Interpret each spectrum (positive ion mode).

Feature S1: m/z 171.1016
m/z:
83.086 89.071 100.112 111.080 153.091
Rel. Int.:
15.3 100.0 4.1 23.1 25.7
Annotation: C9H15O3+; most likely C9H14O3 as [M+H]+. No structure assigned. Retention 340 s.

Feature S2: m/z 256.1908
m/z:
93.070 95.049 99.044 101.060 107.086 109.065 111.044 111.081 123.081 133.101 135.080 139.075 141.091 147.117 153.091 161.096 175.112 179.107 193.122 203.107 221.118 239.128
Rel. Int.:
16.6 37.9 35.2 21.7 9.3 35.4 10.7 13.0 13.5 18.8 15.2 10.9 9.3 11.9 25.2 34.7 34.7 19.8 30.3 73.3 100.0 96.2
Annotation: C14H26NO3+; most likely C14H22O3 as [M+NH4]+. No structure assigned. Retention 339 s.
Annotated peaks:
193.122 C12H17O2+ loss of C2H9NO
179.107 C11H15O2+ loss of C3H11NO
175.112 C12H15O+ loss of C2H11NO2
161.096 C11H13O+ loss of C3H13NO2
153.091 C9H13O2+
147.117 C11H15+
141.091 C8H13O2+
139.075 C8H11O2+
135.080 C9H11O+
111.081 C7H11O+
111.044 C6H7O2+
109.065 C7H9O+
107.086 C8H11+
101.060 C5H9O2+
99.044 C5H7O2+
95.049 C6H7O+
93.070 C7H9+

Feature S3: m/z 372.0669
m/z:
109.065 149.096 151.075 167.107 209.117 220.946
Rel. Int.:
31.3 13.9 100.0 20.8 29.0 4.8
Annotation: Ion formula probably C16H19ClNO5S+. Retention 315 s.
Annotated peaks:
209.117 C12H17O3+
167.107 C10H15O2+
151.075 C9H11O2+
109.065 C7H9O+

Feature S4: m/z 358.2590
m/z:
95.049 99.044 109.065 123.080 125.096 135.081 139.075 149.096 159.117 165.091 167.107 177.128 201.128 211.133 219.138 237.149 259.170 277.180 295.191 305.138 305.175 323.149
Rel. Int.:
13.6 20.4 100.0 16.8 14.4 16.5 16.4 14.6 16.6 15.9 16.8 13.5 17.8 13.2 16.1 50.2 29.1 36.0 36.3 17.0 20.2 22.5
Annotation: Ion formula probably C19H36NO5+. Retention 329 s.
Annotated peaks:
295.191 C17H27O4+ loss of C2H9NO
277.180 C17H25O3+ loss of C2H11NO2
259.170 C17H23O2+ loss of C2H13NO3
211.133 C12H19O3+
177.128 C12H17O+
167.107 C10H15O2+
165.091 C10H13O2+
159.117 C12H15+
139.075 C8H11O2+
135.081 C9H11O+
125.096 C8H13O+
109.065 C7H9O+
99.044 C5H7O2+
95.049 C6H7O+

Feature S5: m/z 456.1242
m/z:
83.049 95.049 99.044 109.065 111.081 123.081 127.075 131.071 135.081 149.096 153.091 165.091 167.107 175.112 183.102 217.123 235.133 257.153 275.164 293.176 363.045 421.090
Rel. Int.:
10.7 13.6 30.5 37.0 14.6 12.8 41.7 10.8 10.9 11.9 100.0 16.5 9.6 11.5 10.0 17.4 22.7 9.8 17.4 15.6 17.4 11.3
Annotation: Low-mass fragments fit 167.107 C10H15O2+, 165.091 C10H13O2+, 153.091 C9H13O2+, 135.081 C9H11O+, 131.071 C6H11O3+, 127.075 C7H11O2+, 111.081 C7H11O+, 109.065 C7H9O+, 99.044 C5H7O2+, 95.049 C6H7O+, 83.049 C5H7O+. Formula candidates: C14H28NNaO12P+ (score 0.09, explains 96%). Retention 433 s.

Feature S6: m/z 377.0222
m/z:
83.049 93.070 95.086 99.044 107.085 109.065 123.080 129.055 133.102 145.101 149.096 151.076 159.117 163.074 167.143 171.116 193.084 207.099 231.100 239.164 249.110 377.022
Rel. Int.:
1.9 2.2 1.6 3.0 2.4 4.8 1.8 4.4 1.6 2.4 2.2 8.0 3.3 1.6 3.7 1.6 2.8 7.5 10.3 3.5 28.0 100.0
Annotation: Low-mass fragments fit 171.116 C13H15+, 167.143 C11H19O+, 159.117 C12H15+, 151.076 C9H11O2+, 145.101 C11H13+, 129.055 C6H9O3+, 109.065 C7H9O+, 107.085 C8H11+, 99.044 C5H7O2+, 95.086 C7H11+, 93.070 C7H9+, 83.049 C5H7O+. Retention 378 s.

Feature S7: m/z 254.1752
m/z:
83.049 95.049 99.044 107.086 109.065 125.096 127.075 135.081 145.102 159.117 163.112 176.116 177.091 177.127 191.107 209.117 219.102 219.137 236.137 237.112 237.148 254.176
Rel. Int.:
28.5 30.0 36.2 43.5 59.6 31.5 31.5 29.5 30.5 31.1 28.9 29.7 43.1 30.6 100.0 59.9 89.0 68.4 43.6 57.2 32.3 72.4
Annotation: C14H24NO3+; most likely C14H20O3 as [M+NH4]+. No structure assigned. Retention 367 s.
Annotated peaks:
254.176 C14H24NO3+ precursor
237.148 C14H21O3+ loss of NH3
219.137 C14H19O2+ loss of H2O + NH3
209.117 C12H17O3+ loss of C2H7N
191.107 C12H15O2+ loss of C2H9NO
177.127 C12H17O+ loss of C2H7NO2
177.091 C11H13O2+ loss of C3H11NO
163.112 C11H15O+ loss of C3H9NO2
159.117 C12H15+ loss of C2H9NO3
145.102 C11H13+
135.081 C9H11O+
127.075 C7H11O2+
125.096 C8H13O+
109.065 C7H9O+
107.086 C8H11+
99.044 C5H7O2+
95.049 C6H7O+
83.049 C5H7O+

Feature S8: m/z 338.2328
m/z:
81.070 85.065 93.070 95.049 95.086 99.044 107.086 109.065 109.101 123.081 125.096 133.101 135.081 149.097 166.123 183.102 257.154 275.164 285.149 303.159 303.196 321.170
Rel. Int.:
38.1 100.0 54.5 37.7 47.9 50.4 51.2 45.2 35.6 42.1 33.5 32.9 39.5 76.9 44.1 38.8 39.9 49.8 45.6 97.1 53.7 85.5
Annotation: Ion formula probably C19H32NO4+. Retention 445 s.
Annotated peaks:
303.196 C19H27O3+ loss of H2O + NH3
275.164 C17H23O3+ loss of C2H9NO
257.154 C17H21O2+ loss of C2H11NO2
183.102 C10H15O3+
166.123 C10H16NO+
135.081 C9H11O+
125.096 C8H13O+
109.101 C8H13+
109.065 C7H9O+
107.086 C8H11+
99.044 C5H7O2+
95.086 C7H11+
95.049 C6H7O+
93.070 C7H9+
85.065 C5H9O+
81.070 C6H9+

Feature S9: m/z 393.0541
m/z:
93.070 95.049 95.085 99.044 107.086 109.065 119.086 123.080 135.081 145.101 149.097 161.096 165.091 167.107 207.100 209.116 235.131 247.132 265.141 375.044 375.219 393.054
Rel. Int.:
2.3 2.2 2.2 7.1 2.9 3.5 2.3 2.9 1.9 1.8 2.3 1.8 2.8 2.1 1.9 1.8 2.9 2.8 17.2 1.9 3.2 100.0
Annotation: Losses from the precursor: H2O to 375.044. Low-mass fragments fit 167.107 C10H15O2+, 145.101 C11H13+, 135.081 C9H11O+, 119.086 C9H11+, 109.065 C7H9O+, 107.086 C8H11+, 99.044 C5H7O2+, 95.085 C7H11+, 95.049 C6H7O+, 93.070 C7H9+. Retention 395 s.

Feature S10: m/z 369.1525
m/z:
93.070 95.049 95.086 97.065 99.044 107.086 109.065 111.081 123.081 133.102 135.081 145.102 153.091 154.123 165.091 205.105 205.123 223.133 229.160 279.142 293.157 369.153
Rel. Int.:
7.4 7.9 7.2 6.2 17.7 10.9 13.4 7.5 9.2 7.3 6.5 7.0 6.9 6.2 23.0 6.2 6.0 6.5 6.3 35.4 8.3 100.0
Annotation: C16H26NaO8+; most likely C16H26O8 as [M+Na]+. No structure assigned. This ion alone may not settle the call. Retention 403 s.
Annotated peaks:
369.153 C16H26NaO8+ precursor
223.133 C13H19O3+
205.123 C13H17O2+
165.091 C10H13O2+
153.091 C9H13O2+
145.102 C11H13+
135.081 C9H11O+
111.081 C7H11O+
109.065 C7H9O+
107.086 C8H11+
99.044 C5H7O2+
97.065 C6H9O+
95.086 C7H11+
95.049 C6H7O+
93.070 C7H9+

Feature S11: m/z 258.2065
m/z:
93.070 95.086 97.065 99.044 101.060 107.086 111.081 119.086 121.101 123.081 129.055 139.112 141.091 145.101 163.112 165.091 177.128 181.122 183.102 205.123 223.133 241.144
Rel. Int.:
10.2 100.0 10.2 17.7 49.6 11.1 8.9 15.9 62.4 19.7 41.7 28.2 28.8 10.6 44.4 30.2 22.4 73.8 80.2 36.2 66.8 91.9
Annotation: Ion formula probably C14H28NO3+. Retention 350 s.
Annotated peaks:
181.122 C11H17O2+ loss of C3H11NO
177.128 C12H17O+ loss of C2H11NO2
163.112 C11H15O+ loss of C3H13NO2
145.101 C11H13+
141.091 C8H13O2+
139.112 C9H15O+
129.055 C6H9O3+
119.086 C9H11+
111.081 C7H11O+
107.086 C8H11+
101.060 C5H9O2+
99.044 C5H7O2+
97.065 C6H9O+
95.086 C7H11+
93.070 C7H9+

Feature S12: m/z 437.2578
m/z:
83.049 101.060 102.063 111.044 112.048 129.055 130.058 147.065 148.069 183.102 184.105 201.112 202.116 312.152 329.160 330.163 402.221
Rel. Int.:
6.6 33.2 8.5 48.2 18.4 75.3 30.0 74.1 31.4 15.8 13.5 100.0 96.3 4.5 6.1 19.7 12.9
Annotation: [M+NH4]+ of C20H34O9, probably (AA-BD)2 linear, O=C(O)CCCCC(=O)OCCCCOC(=O)CCCCC(=O)OCCCCO. The selected precursor is its M+1 isotope peak. Retention 449 s.

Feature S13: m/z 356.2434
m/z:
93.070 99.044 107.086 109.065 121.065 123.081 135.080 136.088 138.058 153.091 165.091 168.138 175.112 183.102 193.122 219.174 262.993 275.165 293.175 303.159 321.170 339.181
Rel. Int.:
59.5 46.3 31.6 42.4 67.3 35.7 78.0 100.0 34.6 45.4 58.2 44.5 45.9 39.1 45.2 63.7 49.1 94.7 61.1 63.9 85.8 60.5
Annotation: Ion formula probably C19H34NO5+. Retention 420 s.
Annotated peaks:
293.175 C17H25O4+ loss of C2H9NO
275.165 C17H23O3+ loss of C2H11NO2
219.174 C15H23O+
193.122 C12H17O2+
183.102 C10H15O3+
175.112 C12H15O+
168.138 C10H18NO+
165.091 C10H13O2+
153.091 C9H13O2+
136.088 C9H12O+•
135.080 C9H11O+
121.065 C8H9O+
109.065 C7H9O+
107.086 C8H11+
99.044 C5H7O2+
93.070 C7H9+

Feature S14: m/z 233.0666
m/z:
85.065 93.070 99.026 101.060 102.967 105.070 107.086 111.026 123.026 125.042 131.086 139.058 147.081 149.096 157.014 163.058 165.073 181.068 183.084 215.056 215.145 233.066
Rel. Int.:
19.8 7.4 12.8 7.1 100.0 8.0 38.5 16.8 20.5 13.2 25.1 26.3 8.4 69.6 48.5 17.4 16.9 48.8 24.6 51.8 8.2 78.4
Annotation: C10H17O2S2+; most likely C10H16O2S2 as [M+H]+. No structure assigned. Retention 321 s.
Annotated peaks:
233.066 C10H17O2S2+ precursor
215.056 C10H15OS2+ loss of H2O
183.084 C10H15OS+ loss of H2OS
181.068 C10H13OS+ loss of H4OS
165.073 C10H13S+ loss of H4O2S
163.058 C10H11S+ loss of H6O2S
157.014 C7H9S2+ loss of C3H8O2
147.081 C10H11O+ loss of H6OS2
139.058 C8H11S+ loss of C2H6O2S
131.086 C10H11+
125.042 C7H9S+
123.026 C7H7S+
111.026 C6H7S+
107.086 C8H11+
105.070 C8H9+
102.967 C3H3S2+
101.060 C5H9O2+
99.026 C5H7S+
93.070 C7H9+
85.065 C5H9O+

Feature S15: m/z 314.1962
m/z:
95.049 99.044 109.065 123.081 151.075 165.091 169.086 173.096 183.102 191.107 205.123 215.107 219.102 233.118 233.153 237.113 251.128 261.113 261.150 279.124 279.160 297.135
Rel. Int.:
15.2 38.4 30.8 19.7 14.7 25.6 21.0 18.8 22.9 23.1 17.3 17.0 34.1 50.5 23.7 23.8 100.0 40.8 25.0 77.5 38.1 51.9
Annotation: C16H28NO5+; most likely C16H24O5 as [M+NH4]+. No structure assigned. Retention 302 s.
Annotated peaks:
279.160 C16H23O4+ loss of H2O + NH3
261.150 C16H21O3+ loss of 2 H2O + NH3
251.128 C14H19O4+ loss of C2H9NO
237.113 C13H17O4+ loss of C3H11NO
233.153 C15H21O2+ loss of CH7NO3
233.118 C14H17O3+ loss of C2H11NO2
219.102 C13H15O3+ loss of C3H13NO2
215.107 C14H15O2+ loss of C2H13NO3
205.123 C13H17O2+
183.102 C10H15O3+
169.086 C9H13O3+
165.091 C10H13O2+
151.075 C9H11O2+
109.065 C7H9O+
99.044 C5H7O2+
95.049 C6H7O+

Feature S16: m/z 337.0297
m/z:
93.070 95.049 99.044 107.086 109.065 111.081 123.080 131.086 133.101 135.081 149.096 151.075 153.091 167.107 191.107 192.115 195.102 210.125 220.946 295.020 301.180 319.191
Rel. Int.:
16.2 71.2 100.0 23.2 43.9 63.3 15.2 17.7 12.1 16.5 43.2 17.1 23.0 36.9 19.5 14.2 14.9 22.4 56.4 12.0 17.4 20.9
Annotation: Losses from the precursor: C2H2O to 295.020. Low-mass fragments fit 135.081 C9H11O+, 131.086 C10H11+, 111.081 C7H11O+, 109.065 C7H9O+, 107.086 C8H11+, 99.044 C5H7O2+, 95.049 C6H7O+, 93.070 C7H9+. Formula candidates: C13H14BrN4O2+ (score 0.30, explains 71%). Retention 375 s.

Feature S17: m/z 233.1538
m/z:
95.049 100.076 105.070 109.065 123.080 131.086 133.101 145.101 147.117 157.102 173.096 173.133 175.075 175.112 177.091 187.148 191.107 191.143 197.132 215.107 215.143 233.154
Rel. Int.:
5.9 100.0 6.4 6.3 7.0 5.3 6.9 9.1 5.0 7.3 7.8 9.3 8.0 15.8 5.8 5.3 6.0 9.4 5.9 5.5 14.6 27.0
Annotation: The ion is C15H21O2+. Much of the strong signal is not assigned to this ion. Retention 446 s.

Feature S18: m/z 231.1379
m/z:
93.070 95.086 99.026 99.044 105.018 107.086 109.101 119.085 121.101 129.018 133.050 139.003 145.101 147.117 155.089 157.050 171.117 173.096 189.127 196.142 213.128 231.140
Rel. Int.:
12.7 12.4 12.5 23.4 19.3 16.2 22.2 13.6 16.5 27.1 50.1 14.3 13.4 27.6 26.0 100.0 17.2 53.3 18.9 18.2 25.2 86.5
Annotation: The ion is C15H19O2+. Retention 419 s.
Annotated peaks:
231.140 C15H19O2+ precursor
213.128 C15H17O+ loss of H2O
189.127 C13H17O+ loss of C2H2O
173.096 C12H13O+ loss of C3H6O
171.117 C13H15+ loss of C2H4O2
147.117 C11H15+ loss of C4H4O2
145.101 C11H13+ loss of C4H6O2
119.085 C9H11+
109.101 C8H13+
107.086 C8H11+
99.044 C5H7O2+
95.086 C7H11+
93.070 C7H9+

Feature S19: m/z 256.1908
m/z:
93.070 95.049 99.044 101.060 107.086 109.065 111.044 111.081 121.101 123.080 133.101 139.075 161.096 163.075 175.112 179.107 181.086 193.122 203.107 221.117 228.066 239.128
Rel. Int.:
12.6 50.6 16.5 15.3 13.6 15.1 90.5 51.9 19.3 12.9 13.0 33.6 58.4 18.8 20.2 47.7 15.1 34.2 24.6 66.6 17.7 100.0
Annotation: C14H26NO3+; most likely C14H22O3 as [M+NH4]+. No structure assigned. Retention 365 s.
Annotated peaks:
193.122 C12H17O2+ loss of C2H9NO
179.107 C11H15O2+ loss of C3H11NO
175.112 C12H15O+ loss of C2H11NO2
161.096 C11H13O+ loss of C3H13NO2
139.075 C8H11O2+
111.081 C7H11O+
111.044 C6H7O2+
109.065 C7H9O+
107.086 C8H11+
101.060 C5H9O2+
99.044 C5H7O2+
95.049 C6H7O+
93.070 C7H9+

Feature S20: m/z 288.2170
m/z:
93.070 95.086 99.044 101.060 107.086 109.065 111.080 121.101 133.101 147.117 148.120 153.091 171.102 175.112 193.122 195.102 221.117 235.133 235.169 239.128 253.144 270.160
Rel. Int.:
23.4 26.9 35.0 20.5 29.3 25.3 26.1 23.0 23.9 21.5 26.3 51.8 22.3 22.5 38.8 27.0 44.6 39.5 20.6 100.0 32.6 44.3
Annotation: C15H30NO4+; most likely C15H26O4 as [M+NH4]+. No structure assigned. Retention 372 s.
Annotated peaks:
235.169 C15H23O2+ loss of 2 H2O + NH3
193.122 C12H17O2+ loss of C3H13NO2
175.112 C12H15O+
171.102 C9H15O3+
153.091 C9H13O2+
147.117 C11H15+
111.080 C7H11O+
109.065 C7H9O+
107.086 C8H11+
101.060 C5H9O2+
99.044 C5H7O2+
95.086 C7H11+
93.070 C7H9+

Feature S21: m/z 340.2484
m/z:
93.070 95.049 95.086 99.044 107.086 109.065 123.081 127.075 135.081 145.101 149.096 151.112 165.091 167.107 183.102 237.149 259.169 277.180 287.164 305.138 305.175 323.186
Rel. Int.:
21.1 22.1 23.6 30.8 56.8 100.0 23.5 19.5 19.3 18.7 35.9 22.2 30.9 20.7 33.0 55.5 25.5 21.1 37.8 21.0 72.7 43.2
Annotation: C19H34NO4+; most likely C19H30O4 as [M+NH4]+. No structure assigned. Retention 458 s.
Annotated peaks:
277.180 C17H25O3+ loss of C2H9NO
259.169 C17H23O2+ loss of C2H11NO2
237.149 C14H21O3+
183.102 C10H15O3+
167.107 C10H15O2+
165.091 C10H13O2+
151.112 C10H15O+
145.101 C11H13+
135.081 C9H11O+
127.075 C7H11O2+
109.065 C7H9O+
107.086 C8H11+
99.044 C5H7O2+
95.086 C7H11+
95.049 C6H7O+
93.070 C7H9+

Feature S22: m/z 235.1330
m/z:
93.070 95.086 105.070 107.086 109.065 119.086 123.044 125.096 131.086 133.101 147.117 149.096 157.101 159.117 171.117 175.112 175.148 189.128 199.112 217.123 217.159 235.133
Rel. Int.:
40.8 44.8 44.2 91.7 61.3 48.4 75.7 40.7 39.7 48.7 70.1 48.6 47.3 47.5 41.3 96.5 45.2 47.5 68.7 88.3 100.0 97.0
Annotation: The ion is C14H19O3+. Retention 417 s.
Annotated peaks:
235.133 C14H19O3+ precursor
217.123 C14H17O2+ loss of H2O
199.112 C14H15O+ loss of 2 H2O
189.128 C13H17O+ loss of CH2O2
175.112 C12H15O+ loss of C2H4O2
171.117 C13H15+ loss of CH2O2 + H2O
159.117 C12H15+ loss of C2H4O3
157.101 C12H13+ loss of C2H6O3
147.117 C11H15+ loss of C3H4O3
131.086 C10H11+
125.096 C8H13O+
123.044 C7H7O2+
119.086 C9H11+
109.065 C7H9O+
107.086 C8H11+
105.070 C8H9+
95.086 C7H11+
93.070 C7H9+

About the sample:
Source given for the study: environmental samples
Instrument: Q Exactive
Study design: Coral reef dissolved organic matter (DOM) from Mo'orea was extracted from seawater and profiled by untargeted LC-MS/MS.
Material: seawater DOM (PPL extract)
Setting: coral reef, Mo'orea
Method: Q Exactive LC-MS/MS, PPL extract
Dataset: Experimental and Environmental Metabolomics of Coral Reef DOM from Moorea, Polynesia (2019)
